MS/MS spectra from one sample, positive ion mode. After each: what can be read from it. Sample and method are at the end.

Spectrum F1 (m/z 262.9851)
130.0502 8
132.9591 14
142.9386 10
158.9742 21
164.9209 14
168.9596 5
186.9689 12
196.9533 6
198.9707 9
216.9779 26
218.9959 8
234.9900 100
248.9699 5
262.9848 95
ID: Reads as inorganic or metal-containing ion. Estimated probability 0.80. RT = 0.8 min Collision energy 32.

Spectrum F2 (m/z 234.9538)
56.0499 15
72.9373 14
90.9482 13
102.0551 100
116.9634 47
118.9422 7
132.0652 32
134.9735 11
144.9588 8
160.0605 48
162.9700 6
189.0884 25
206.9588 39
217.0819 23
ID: Reads as inorganic or metal-containing ion. This scan alone may not settle the call. Estimated probability 0.78. The spectrum may be mixed. RT = 0.8 min Collision energy 32.

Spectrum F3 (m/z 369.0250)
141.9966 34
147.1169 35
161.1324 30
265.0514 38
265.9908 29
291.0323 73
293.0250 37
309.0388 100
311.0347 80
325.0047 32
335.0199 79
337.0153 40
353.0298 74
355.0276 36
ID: Fragments with one fitting formula: 161.1324 C12H17+, 147.1169 C11H15+. The spectrum may be mixed. RT = 0.8 min Collision energy 32.

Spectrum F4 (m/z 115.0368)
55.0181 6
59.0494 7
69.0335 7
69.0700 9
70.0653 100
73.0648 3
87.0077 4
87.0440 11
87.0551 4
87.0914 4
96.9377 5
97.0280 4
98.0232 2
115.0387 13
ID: Fragments with one fitting formula: 59.0494 C3H7O+. The spectrum may be mixed. RT = 0.9 min Collision energy 32.

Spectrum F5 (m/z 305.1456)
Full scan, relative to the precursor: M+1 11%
70.0657 17 C4H8N+
84.0446 15 C4H6NO+
113.0707 28 C5H9N2O+
115.0870 19 C5H11N2O+
132.9872 13 C2HN2O5+
159.0766 100 C6H11N2O3+ (piece *C(CCCNC(N)=O)C(=O)O)
176.1031 30 C6H14N3O3+ (piece *NC(CCCNC(N)=O)C(=O)O)
218.8671 16
225.0875 14 C10H13N2O4+ (loss of CH8N2O2)
234.9911 11
243.0859 14
271.0913 14
288.1202 44 C11H18N3O6+ (loss of NH3)
292.3615 7
ID: [M+H]+ of C11H20N4O6, probably gamma-glutamylcitrulline, NC(=O)NCCCC(NC(=O)CCC(N)C(=O)O)C(=O)O. Class: Carboxylic acids and derivatives. Estimated probability 0.74. RT = 0.9 min Collision energy 32.
Structure candidates for C11H20N4O6 [M+H]+, most likely first: gamma-glutamylcitrulline, NC(=O)NCCCC(NC(=O)CCC(N)C(=O)O)C(=O)O: 74%; other: 26%

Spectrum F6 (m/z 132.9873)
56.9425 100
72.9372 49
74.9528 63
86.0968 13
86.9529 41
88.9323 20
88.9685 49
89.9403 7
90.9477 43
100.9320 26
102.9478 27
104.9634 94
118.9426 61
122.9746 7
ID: Reads as inorganic or metal-containing ion. Estimated probability 0.80. The spectrum may be mixed. RT = 0.9 min Collision energy 32.

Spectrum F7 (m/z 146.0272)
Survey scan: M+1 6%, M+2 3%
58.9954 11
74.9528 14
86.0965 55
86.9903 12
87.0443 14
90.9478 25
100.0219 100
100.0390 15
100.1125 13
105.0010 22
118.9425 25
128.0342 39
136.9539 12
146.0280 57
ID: Ion formula C5H8NO2S+; adduct and structure open. Possibly formed in the source. RT = 0.9 min Collision energy 32.

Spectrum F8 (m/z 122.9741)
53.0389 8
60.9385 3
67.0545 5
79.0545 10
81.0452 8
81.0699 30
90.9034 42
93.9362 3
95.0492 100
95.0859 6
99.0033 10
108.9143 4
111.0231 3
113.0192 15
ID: No confident match or formula. The spectrum may be mixed. RT = 0.9 min Collision energy 32.

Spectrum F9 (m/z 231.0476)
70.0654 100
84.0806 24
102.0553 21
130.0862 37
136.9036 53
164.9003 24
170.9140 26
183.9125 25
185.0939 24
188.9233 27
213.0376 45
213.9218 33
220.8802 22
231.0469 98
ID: Losses from the precursor: H2O to 213.0376. The spectrum may be mixed. RT = 0.9 min Collision energy 32.

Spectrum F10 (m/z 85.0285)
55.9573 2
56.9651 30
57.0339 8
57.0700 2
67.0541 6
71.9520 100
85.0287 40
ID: Ion formula C4H5O2+; adduct and structure open. This scan alone may not settle the call. The spectrum may be mixed. RT = 0.9 min Collision energy 32.

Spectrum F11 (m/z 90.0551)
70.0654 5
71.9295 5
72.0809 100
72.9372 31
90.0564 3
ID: Ion formula probably C3H8NO2+. Much of the strong signal is not assigned to this ion. The spectrum may be mixed. RT = 0.9 min Collision energy 32.

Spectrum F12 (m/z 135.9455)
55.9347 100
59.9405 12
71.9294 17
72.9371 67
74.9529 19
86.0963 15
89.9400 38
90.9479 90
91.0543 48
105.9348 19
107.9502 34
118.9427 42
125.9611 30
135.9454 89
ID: Reads as inorganic or metal-containing ion. Estimated probability 0.80. The spectrum may be mixed. RT = 0.9 min Collision energy 32.

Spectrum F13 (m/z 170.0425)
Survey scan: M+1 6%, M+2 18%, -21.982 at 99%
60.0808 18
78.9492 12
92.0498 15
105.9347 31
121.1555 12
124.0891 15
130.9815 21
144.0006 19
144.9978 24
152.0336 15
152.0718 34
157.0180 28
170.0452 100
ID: Ion formula C5H9NNaO4+; adduct and structure open. This ion alone may not settle the call. RT = 0.9 min Collision energy 32.

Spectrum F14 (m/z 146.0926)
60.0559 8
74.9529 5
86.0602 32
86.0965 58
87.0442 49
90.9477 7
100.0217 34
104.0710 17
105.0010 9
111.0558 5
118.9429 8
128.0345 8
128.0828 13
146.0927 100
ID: C5H12N3O2+; most likely C5H11N3O2 as [M+H]+. No structure assigned. The spectrum may be mixed. RT = 0.9 min Collision energy 32.

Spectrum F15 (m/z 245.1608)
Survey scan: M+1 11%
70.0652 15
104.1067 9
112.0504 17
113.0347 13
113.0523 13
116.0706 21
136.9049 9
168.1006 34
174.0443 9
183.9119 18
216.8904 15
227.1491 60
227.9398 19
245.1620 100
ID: Fragments with one fitting formula: 116.0706 C5H10NO2+, 113.0347 C4H5N2O2+, 112.0504 C4H6N3O+, 104.1067 C5H14NO+, 70.0652 C4H8N+. RT = 0.9 min Collision energy 32.

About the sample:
Species: Homo sapiens
Acquired on: Thermo Q Exactive HF-X Orbitrap
Preparation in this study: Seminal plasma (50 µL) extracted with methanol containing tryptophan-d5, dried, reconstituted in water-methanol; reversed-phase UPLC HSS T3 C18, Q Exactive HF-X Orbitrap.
Run type: standard
Material: NIST SRM 1950 blood plasma
Sample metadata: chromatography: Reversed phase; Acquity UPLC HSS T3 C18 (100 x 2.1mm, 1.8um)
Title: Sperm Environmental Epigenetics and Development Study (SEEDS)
